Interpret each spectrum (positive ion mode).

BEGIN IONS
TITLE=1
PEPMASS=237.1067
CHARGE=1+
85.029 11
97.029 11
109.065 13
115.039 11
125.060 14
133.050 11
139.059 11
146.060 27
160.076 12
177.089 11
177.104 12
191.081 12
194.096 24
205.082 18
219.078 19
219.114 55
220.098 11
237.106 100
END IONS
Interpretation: The ion is C7H14N6NaO2+. Another ion of the same compound would help confirm this. tR 1.2 min.

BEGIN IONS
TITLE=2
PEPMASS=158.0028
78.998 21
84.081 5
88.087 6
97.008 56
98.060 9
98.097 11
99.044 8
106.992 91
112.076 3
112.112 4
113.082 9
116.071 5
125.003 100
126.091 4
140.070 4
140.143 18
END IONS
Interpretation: No formula scored well. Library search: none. tR 1.2 min.

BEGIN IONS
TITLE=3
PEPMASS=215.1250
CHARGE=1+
97.051 3
139.073 100
151.072 94
153.088 8
171.099 4
183.099 12 C6H11N6O+
215.125 31 precursor
END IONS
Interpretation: [M+H]+ of C7H14N6O2; a weak lead is 2-N,4-N-bis(methoxymethyl)-1,3,5-triazine-2,4,6-triamine, COCNc1nc(N)nc(NCOC)n1 or something close to it. tR 1.2 min.
Chance of each structure for C7H14N6O2 [M+H]+: 2-N,2-N-bis(methoxymethyl)-1,3,5-triazine-2,4,6-triamine, COCN(COC)c1nc(N)nc(N)n1, p=30%; 2-N,4-N-bis(methoxymethyl)-1,3,5-triazine-2,4,6-triamine, COCNc1nc(N)nc(NCOC)n1, p=30%; something else, p=40%

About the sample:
Source given for the study: environmental samples
Instrument: Q Exactive
Preparation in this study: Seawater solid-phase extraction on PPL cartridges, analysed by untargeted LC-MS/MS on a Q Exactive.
Material: coastal sea water DOM
Extract: PPL solid-phase extraction
Study: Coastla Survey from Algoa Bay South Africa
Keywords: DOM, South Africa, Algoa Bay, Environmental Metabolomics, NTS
